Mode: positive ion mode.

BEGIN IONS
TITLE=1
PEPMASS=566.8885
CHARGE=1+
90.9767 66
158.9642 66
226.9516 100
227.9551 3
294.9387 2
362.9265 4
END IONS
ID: Reads as inorganic or metal-containing ion. Elutes at 8.2 min.

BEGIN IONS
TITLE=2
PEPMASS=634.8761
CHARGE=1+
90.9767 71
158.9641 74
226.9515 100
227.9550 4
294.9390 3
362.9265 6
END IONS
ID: Reads as inorganic or metal-containing ion. Elutes at 8.2 min.

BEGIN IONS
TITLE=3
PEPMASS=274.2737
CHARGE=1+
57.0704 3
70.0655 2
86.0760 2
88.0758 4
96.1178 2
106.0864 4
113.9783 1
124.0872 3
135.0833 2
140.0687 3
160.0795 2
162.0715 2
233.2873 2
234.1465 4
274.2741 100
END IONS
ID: Best ion formula, uncertain: C16H36NO2+. Elutes at 8.2 min.
